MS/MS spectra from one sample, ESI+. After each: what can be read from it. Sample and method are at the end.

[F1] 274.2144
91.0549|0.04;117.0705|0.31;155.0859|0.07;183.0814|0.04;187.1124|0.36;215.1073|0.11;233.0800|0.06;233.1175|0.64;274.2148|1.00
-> Unassigned. Retention 31.8 min.

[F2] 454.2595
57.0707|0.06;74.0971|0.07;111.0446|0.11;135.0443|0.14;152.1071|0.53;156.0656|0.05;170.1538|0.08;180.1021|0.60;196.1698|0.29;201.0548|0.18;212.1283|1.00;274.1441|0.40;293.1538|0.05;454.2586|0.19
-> Ion C27H36NO5+, likely [M+H]+ of C27H35NO5; structure open. Retention 31.9 min.
Peak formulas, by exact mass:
- 454.2586: C27H36NO5+ precursor
- 293.1538: C20H21O2+
- 274.1441: C16H20NO3+
- 212.1283: C11H18NO3+
- 201.0548: C12H9O3+
- 196.1698: C12H22NO+
- 180.1021: C10H14NO2+
- 170.1538: C10H20NO+
- 156.0656: C7H10NO3+
- 152.1071: C9H14NO+
- 135.0443: C8H7O2+
- 111.0446: C6H7O2+
- 74.0971: C4H12N+
- 57.0707: C4H9+
Possible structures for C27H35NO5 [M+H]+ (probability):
- Acetorphine, CCCC(C)(O)C1CC23C=CC1(OC)C1Oc4c(OC(C)=O)ccc5c4C12CCN(C)C3C5: 0.19
- not listed: 0.81

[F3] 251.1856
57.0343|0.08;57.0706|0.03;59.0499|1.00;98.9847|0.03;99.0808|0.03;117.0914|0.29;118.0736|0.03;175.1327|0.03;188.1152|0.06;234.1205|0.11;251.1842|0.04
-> Tentatively Tetrapropylene glycol, CC(O)COC(C)COC(C)COC(C)CO or a related isomer (C12H26O5, [M+H]+). Likely class: Organooxygen compounds. Retention 31.9 min.
Peak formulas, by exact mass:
- 251.1842: C12H27O5+ precursor
- 117.0914: C6H13O2+
- 59.0499: C3H7O+
- 57.0343: C3H5O+
Possible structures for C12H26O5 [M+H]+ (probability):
- Tetrapropylene glycol, CC(O)COC(C)COC(C)COC(C)CO: 0.47
- CC(O)COCC(C)OC(C)COCC(C)O: 0.07
- 1-[2-[2-(2-hydroxypropoxy)propoxy]propoxy]propan-2-ol, CC(O)COCC(C)OCC(C)OCC(C)O: 0.06
- 3-[3-[3-(3-hydroxypropoxy)propoxy]propoxy]propan-1-ol, OCCCOCCCOCCCOCCCO: 0.04
- not listed: 0.36

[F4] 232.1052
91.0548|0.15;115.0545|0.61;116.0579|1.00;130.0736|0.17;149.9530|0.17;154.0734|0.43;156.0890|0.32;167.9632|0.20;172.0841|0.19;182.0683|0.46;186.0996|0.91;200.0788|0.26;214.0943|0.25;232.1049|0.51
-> Ion formula C14H15O3+; adduct and structure open. What was isolated is the M+1 isotope of that ion. Retention 32.1 min.

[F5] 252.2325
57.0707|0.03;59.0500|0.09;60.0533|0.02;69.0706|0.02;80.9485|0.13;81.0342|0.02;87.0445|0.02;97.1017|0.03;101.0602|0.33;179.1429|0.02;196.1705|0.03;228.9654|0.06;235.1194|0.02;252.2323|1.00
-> Ion formula probably C16H30NO+. This spectrum alone may not be enough to confirm it. Retention 32.2 min.

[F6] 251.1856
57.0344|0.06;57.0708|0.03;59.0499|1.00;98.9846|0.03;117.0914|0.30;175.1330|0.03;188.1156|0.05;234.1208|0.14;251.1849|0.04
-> Tentatively Tetrapropylene glycol, CC(O)COC(C)COC(C)COC(C)CO or a related isomer (C12H26O5, [M+H]+). Retention 32.3 min.
Peak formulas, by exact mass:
- 251.1849: C12H27O5+ precursor
- 117.0914: C6H13O2+
- 59.0499: C3H7O+
- 57.0344: C3H5O+
Possible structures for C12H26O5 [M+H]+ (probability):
- Tetrapropylene glycol, CC(O)COC(C)COC(C)COC(C)CO: 0.47
- CC(O)COCC(C)OC(C)COCC(C)O: 0.07
- 1-[2-[2-(2-hydroxypropoxy)propoxy]propoxy]propan-2-ol, CC(O)COCC(C)OCC(C)OCC(C)O: 0.06
- 3-[3-[3-(3-hydroxypropoxy)propoxy]propoxy]propan-1-ol, OCCCOCCCOCCCOCCCO: 0.04
- not listed: 0.36

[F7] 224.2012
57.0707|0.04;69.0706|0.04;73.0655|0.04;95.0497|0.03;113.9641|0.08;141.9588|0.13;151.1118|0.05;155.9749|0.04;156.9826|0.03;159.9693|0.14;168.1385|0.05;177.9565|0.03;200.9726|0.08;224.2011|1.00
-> Ion formula C14H26NO+; adduct and structure open. Retention 32.4 min.

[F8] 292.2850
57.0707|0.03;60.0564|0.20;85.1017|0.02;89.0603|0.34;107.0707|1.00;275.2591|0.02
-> Ion C16H38NO3+, likely [M+NH4]+ of C16H34O3; structure open. Retention 32.5 min.
Peak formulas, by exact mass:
- 107.0707: C4H11O3+
Possible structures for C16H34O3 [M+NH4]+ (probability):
- 2-(2-dodecoxyethoxy)ethanol, CCCCCCCCCCCCOCCOCCO: 0.49
- not listed: 0.51

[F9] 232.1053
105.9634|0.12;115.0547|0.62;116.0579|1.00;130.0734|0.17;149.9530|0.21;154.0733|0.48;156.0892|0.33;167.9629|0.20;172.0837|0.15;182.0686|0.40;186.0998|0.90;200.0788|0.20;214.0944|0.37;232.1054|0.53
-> Ion formula C14H15O3+; adduct and structure open. What was isolated is the M+1 isotope of that ion. Retention 32.6 min.

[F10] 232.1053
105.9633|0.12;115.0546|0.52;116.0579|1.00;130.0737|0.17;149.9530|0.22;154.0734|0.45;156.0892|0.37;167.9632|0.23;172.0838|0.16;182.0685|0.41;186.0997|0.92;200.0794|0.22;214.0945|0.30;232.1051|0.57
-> Ion formula C14H15O3+; adduct and structure open. What was isolated is the M+1 isotope of that ion. Retention 33.0 min.

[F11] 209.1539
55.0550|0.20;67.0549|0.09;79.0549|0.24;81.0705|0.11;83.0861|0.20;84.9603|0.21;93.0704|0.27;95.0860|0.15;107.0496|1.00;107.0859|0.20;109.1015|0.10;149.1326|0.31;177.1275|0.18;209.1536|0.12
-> Likely the lipid FA 12:3 methyl ester (C13H20O2, [M+H]+). Retention 33.3 min.
Peak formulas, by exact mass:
- 209.1536: C13H21O2+ precursor
- 177.1275: C12H17O+
- 149.1326: C11H17+
- 109.1015: C8H13+
- 107.0859: C8H11+
- 107.0496: C7H7O+
- 95.0860: C7H11+
- 93.0704: C7H9+
- 83.0861: C6H11+
- 81.0705: C6H9+
- 79.0549: C6H7+
- 67.0549: C5H7+
- 55.0550: C4H7+

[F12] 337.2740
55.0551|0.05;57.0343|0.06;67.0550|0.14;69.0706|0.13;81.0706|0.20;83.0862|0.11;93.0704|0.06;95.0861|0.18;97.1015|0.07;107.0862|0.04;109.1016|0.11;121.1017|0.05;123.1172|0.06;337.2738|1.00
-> A weak lead: MG 18:2, C21H38O4, [M+H-H2O]+. Retention 33.4 min.
Peak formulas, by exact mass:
- 337.2738: C21H37O3+ precursor
- 123.1172: C9H15+
- 121.1017: C9H13+
- 109.1016: C8H13+
- 107.0862: C8H11+
- 97.1015: C7H13+
- 95.0861: C7H11+
- 93.0704: C7H9+
- 83.0862: C6H11+
- 81.0706: C6H9+
- 69.0706: C5H9+
- 67.0550: C5H7+
- 57.0343: C3H5O+
- 55.0551: C4H7+

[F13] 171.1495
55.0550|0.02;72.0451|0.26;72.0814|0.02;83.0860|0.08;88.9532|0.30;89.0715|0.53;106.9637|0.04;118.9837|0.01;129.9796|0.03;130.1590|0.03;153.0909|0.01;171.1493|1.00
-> [M+H]+ of C9H18N2O; best candidate, uncertain: 3-Cyclohexyl-1,1-dimethylurea, CN(C)C(=O)NC1CCCCC1. Retention 33.5 min.
Peak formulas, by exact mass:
- 171.1493: C9H19N2O+ precursor
- 89.0715: C3H9N2O+
- 83.0860: C6H11+
- 72.0814: C4H10N+
- 72.0451: C3H6NO+
- 55.0550: C4H7+
Possible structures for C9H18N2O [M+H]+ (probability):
- 3-Cyclohexyl-1,1-dimethylurea, CN(C)C(=O)NC1CCCCC1: 0.55
- not listed: 0.45

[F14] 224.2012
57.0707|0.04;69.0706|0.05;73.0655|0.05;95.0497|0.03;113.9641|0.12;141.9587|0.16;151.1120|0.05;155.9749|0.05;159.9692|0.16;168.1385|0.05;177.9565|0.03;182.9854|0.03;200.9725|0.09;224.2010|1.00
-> Ion formula C14H26NO+; adduct and structure open. Retention 33.6 min.

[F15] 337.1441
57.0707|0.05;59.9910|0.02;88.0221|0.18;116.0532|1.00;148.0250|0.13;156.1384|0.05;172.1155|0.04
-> Ion formula probably C14H29N2OS3+. Retention 33.7 min.
Peak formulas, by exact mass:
- 172.1155: C9H18NS+
- 156.1384: C9H18NO+
- 148.0250: C5H10NS2+
- 116.0532: C5H10NS+
- 88.0221: C3H6NS+
- 57.0707: C4H9+

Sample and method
Species: Piper auritum
Mass spectrometer: Q Exactive
Run details: material: stem
Data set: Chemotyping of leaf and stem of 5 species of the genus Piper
